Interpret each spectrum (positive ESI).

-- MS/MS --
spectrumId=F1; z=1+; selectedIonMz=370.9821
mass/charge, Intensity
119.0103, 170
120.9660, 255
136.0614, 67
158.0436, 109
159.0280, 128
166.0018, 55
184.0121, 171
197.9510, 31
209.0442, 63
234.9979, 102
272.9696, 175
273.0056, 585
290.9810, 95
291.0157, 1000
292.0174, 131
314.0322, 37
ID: Reads as inorganic or metal-containing ion. A better scan would help confirm this. Confidence 0.70. Elutes at 0.3 min.

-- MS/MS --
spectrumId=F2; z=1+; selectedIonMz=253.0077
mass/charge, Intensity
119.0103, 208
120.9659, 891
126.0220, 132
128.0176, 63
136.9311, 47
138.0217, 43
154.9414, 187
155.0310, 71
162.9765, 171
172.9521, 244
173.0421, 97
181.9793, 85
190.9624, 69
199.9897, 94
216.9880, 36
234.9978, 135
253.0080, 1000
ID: The ion is C5H11NaO8P+. Elutes at 0.3 min.

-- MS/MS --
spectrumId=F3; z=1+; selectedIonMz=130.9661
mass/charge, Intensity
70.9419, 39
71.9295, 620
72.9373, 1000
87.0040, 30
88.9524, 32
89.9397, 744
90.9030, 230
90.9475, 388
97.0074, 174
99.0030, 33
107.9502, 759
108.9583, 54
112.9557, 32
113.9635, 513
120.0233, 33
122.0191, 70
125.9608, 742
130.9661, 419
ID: Reads as inorganic or metal-containing ion. Confidence 0.80. Elutes at 0.0 min.

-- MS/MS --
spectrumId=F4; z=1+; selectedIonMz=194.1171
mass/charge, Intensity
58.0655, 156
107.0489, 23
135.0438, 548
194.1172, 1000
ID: Tentatively (4-carboxyphenyl)methyl-trimethylazanium, C[N+](C)(C)Cc1ccc(C(=O)O)cc1 (C11H16NO2, [M]+). Confidence 0.58. Elutes at 0.0 min.
Assigned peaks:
- 58.0655 C3H8N+
- 107.0489 C7H7O+ (C4H9NO lost)
- 135.0438 C8H7O2+ (C3H9N lost)
- 194.1172 C11H16NO2+ precursor
Structure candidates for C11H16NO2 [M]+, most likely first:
- (4-carboxyphenyl)methyl-trimethylazanium, C[N+](C)(C)Cc1ccc(C(=O)O)cc1 58%
- (3-carboxyphenyl)methyl-trimethylazanium, C[N+](C)(C)Cc1cccc(C(=O)O)c1 6%
- none of these 36%

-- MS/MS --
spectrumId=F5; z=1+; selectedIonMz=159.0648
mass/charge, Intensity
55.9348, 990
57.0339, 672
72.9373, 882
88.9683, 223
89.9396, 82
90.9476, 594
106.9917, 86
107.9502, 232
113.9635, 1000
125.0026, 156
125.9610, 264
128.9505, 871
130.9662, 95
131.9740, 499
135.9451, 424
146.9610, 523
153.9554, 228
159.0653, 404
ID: Tentative composition C7H11O4+. A better scan would help confirm this. Some main peaks are unassigned, so the spectrum may be mixed. Elutes at 0.0 min.

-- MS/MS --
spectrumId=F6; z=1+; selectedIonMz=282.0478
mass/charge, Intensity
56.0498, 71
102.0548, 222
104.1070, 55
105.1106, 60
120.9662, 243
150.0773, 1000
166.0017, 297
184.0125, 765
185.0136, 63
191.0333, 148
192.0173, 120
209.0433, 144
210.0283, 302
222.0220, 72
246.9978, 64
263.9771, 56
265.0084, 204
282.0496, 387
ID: Fragments with one fitting formula: 150.0773 C6H8N5+, 102.0548 C4H8NO2+, 56.0498 C3H6N+. Formula: undetermined. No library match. Elutes at 0.3 min.

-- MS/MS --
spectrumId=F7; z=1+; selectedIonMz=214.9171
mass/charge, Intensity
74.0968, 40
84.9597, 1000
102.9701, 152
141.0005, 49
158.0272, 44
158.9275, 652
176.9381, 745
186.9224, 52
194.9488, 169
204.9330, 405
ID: Reads as inorganic or metal-containing ion. Confidence 0.80. Elutes at 0.1 min.

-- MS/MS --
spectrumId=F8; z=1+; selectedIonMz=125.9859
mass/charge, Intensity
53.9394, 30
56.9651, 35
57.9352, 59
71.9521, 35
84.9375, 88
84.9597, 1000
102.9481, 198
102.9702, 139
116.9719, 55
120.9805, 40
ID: Reads as inorganic or metal-containing ion. Confidence 0.80. Elutes at 0.1 min.

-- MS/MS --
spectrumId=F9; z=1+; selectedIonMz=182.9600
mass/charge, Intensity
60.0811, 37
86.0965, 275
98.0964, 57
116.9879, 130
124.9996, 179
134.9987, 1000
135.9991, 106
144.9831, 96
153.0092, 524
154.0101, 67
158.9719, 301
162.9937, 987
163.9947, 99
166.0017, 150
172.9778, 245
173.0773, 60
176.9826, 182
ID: Probably not a sample metabolite as such: calcium adduct ion, CaC6H2NO2Na+. Confidence 0.59. Elutes at 0.2 min.

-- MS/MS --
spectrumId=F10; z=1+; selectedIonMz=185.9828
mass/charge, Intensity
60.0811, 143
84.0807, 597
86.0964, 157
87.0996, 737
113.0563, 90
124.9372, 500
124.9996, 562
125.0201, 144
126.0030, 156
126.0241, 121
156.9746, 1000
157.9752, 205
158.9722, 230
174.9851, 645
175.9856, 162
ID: Reads as inorganic or metal-containing ion. A better scan would help confirm this. Confidence 0.78. Elutes at 0.2 min.

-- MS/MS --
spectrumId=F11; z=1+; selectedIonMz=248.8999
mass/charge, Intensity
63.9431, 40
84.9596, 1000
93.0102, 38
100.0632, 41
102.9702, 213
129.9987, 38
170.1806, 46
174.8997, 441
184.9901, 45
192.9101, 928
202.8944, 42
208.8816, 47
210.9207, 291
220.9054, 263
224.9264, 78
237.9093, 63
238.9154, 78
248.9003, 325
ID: Reads as inorganic or metal-containing ion. Confidence 0.80. Elutes at 0.1 min.

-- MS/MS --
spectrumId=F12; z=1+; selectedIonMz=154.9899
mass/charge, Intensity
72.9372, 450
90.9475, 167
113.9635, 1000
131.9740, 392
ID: Reads as inorganic or metal-containing ion. Confidence 0.80. Elutes at 0.1 min.

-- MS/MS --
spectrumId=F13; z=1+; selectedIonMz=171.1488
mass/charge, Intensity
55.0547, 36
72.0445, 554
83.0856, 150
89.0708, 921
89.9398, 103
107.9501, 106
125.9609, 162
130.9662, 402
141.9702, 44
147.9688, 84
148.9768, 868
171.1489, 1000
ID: Tentatively 3-Cyclohexyl-1,1-dimethylurea, CN(C)C(=O)NC1CCCCC1 (C9H18N2O, [M+H]+). Elutes at 0.1 min.

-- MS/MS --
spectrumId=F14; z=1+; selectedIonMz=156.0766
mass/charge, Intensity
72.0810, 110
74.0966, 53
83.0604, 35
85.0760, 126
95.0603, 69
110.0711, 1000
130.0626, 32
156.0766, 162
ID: Likely histidine, NC(Cc1c[nH]cn1)C(=O)O (C6H9N3O2, [M+H]+). Likely class: Carboxylic acids and derivatives. Confidence 0.90. Elutes at 0.2 min.
Assigned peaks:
- 72.0810 C4H10N+ (C2N2O2 lost)
- 85.0760 C4H9N2+ (C2HNO2 lost)
- 95.0603 C5H7N2+ (CH3NO2 lost)
- 110.0711 C5H8N3+ histidine immonium
- 156.0766 C6H10N3O2+ precursor
Structure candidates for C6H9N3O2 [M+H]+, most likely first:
- histidine, NC(Cc1c[nH]cn1)C(=O)O 90%
- none of these 10%

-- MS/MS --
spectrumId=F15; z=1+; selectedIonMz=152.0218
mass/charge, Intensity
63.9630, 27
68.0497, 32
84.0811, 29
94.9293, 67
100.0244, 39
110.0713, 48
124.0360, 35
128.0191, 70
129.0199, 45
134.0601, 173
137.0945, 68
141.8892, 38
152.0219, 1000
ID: Formula: undetermined. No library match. Elutes at 0.2 min.

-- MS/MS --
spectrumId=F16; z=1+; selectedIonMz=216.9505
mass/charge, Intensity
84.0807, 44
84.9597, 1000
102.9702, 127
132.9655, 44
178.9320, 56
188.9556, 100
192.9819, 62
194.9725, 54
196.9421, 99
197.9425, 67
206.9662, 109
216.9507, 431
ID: Reads as inorganic or metal-containing ion. Confidence 0.80. Elutes at 0.2 min.

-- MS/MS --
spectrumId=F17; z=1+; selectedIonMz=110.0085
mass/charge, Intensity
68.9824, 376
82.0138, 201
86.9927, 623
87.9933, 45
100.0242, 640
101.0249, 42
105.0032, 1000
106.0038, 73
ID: Probably not a sample metabolite as such: magnesium adduct ion, MgC3H4NO2+. Confidence 0.96. Elutes at 0.2 min.

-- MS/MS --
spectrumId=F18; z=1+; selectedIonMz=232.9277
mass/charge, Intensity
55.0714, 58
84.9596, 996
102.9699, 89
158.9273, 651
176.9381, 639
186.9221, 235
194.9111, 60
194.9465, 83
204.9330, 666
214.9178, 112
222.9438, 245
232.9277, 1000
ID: Reads as inorganic or metal-containing ion. Confidence 0.80. Elutes at 0.1 min.

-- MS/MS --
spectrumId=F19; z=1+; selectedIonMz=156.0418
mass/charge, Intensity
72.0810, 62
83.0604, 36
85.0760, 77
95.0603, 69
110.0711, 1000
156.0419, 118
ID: Reads as inorganic or metal-containing ion. A better scan would help confirm this. Confidence 0.78. Elutes at 0.2 min.

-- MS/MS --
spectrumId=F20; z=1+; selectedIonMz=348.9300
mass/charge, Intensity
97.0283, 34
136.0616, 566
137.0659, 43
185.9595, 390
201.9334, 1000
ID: Reads as inorganic or metal-containing ion. Confidence 0.80. Elutes at 0.3 min.

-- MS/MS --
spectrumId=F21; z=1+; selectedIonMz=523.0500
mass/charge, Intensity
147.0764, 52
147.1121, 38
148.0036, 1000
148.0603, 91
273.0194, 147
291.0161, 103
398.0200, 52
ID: Fragments with one fitting formula: 148.0603 C5H10NO4+, 147.0764 C5H11N2O3+. Formula: undetermined. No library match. Elutes at 0.3 min.

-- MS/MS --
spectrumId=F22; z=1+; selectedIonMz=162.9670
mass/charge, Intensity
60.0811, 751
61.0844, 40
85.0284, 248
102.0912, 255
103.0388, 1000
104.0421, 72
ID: Reads as inorganic or metal-containing ion. A better scan would help confirm this. Confidence 0.78. Elutes at 0.2 min.

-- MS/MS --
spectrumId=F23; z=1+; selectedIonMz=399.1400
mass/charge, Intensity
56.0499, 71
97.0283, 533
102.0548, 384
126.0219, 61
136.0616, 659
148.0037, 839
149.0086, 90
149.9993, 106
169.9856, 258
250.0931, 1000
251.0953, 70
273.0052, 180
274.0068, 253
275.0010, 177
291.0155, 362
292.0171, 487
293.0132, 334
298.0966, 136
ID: Fragments with one fitting formula: 136.0616 C5H6N5+, 102.0548 C4H8NO2+, 97.0283 C5H5O2+, 56.0499 C3H6N+. Commonly read as 136.0616 (protonated adenine), though other structures fit. Formula: undetermined. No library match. Elutes at 0.3 min.

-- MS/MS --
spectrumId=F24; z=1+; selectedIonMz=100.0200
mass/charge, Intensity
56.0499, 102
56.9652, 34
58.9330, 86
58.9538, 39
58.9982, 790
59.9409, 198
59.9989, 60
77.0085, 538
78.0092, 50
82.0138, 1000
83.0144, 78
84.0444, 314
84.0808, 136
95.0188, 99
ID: Formula: undetermined. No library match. Elutes at 0.2 min.

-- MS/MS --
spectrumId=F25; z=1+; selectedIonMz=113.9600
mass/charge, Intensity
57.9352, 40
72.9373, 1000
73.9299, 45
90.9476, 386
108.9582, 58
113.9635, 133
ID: Reads as inorganic or metal-containing ion. Confidence 0.80. Elutes at 0.2 min.

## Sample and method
Organism: Mus musculus
MS platform: Q Exactive
Preparation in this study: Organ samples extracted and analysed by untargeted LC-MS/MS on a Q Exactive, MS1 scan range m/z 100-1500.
Sex: female
Dataset: ABX 3D Mouse Plates 22-28
